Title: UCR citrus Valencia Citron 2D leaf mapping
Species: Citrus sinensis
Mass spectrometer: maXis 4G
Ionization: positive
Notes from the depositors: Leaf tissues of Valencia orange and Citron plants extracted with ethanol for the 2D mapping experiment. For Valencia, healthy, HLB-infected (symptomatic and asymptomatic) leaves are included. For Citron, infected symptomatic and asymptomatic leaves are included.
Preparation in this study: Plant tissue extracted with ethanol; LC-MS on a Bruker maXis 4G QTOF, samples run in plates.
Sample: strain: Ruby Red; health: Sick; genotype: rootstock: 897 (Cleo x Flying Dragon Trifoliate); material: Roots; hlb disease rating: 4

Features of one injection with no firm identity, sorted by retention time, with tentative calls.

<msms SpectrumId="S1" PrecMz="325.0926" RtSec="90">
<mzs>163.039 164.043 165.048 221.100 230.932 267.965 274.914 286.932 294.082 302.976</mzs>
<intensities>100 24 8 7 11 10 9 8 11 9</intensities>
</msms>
C15H17O8+; most likely C15H16O8 as [M+H]+. No structure assigned. This scan alone may not settle the call.

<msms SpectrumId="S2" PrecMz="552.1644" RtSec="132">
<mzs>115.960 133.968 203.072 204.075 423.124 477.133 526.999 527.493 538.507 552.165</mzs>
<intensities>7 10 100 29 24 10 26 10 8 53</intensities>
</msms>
C24H30N3O10S+; most likely C24H29N3O10S as [M+H]+. No structure assigned. This scan alone may not settle the call.
Possible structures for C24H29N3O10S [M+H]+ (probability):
CC1(C)Oc2ccc3ccc(=O)oc3c2C(SCC(NC(=O)CCC(N)C(=O)O)C(=O)NCC(=O)O)C1O (in silico) (0.13)
not listed (0.87)

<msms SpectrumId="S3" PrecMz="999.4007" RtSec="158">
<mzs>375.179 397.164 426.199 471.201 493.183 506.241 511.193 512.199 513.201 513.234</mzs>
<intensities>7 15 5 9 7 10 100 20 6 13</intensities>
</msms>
Ion formula probably C52H64NaO18+. Another ion of the same compound would help confirm this.

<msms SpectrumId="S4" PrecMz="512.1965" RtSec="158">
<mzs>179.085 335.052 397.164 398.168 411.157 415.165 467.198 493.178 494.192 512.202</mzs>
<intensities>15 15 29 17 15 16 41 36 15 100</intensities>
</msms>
[M+H]+ of C33H25N3O3, probably Norbormide, O=C1NC(=O)C2C3C(C(O)(c4ccccc4)c4ccccn4)=CC(C3=C(c3ccccc3)c3ccccn3)C12.

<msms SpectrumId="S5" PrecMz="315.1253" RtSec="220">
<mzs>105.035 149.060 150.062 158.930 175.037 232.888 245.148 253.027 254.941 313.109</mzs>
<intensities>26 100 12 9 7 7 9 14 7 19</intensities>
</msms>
[M+H]+ of C18H18O5, probably Diethylene glycol dibenzoate, O=C(OCCOCCOC(=O)c1ccccc1)c1ccccc1. This scan alone may not settle the call.
Possible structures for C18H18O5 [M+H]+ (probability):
Diethylene glycol dibenzoate, O=C(OCCOCCOC(=O)c1ccccc1)c1ccccc1 (0.76)
not listed (0.24)

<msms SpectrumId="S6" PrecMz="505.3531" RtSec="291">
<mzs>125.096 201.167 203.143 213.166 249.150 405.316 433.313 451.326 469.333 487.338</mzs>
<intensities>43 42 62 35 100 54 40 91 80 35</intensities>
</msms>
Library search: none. No formula scored well. Precursor loses 2 H2O to 469.333.

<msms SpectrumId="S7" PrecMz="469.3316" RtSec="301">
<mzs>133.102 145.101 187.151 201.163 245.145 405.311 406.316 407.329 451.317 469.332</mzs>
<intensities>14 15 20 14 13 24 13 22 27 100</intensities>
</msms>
The ion is C30H45O4+.

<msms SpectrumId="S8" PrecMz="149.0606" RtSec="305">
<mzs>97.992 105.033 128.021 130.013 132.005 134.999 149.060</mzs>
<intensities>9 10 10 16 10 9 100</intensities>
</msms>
Ion formula probably C9H9O2+. This scan alone may not settle the call.

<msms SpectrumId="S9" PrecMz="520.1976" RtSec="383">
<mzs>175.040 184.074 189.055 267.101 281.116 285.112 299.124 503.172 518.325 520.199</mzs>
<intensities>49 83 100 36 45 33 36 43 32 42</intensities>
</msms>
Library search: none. No formula scored well. Precursor loses NH3 to 503.172.

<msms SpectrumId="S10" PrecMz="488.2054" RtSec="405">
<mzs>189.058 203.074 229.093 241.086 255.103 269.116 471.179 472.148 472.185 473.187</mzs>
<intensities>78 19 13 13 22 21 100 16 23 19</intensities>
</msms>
Ion formula probably C29H30NO6+.

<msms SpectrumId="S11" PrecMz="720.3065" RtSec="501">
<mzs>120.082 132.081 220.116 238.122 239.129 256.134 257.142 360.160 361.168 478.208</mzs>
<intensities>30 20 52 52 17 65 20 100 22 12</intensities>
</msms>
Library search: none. No formula scored well. Low-mass fragments fit 132.081 C9H10N+, 120.082 C8H10N+.

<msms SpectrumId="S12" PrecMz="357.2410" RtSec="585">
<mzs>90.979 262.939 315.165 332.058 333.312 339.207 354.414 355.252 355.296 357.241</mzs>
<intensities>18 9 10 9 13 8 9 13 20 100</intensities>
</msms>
Ion formula probably C21H34NaO3+. Another ion of the same compound would help confirm this.

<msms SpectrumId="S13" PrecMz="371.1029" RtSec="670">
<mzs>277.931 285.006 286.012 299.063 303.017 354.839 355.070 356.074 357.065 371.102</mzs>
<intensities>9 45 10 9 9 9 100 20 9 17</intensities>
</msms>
Reads as siloxane background ion.

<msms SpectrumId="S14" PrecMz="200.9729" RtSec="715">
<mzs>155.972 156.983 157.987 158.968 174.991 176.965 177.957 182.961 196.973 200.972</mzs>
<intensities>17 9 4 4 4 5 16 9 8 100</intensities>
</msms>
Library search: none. No formula scored well. Precursor loses H2O to 182.961, CO2 to 156.983.

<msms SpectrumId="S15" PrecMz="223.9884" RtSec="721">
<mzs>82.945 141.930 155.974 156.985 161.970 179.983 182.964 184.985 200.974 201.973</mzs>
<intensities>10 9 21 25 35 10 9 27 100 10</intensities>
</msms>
Reads as inorganic or metal-containing ion. This scan alone may not settle the call.

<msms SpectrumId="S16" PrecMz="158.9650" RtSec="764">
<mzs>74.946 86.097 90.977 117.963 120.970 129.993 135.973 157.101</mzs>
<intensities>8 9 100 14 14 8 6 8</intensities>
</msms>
Reads as inorganic or metal-containing ion.

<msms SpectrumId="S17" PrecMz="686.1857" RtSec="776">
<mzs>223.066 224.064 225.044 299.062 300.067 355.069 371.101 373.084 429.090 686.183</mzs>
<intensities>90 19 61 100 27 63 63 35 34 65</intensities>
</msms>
Reads as siloxane background ion.
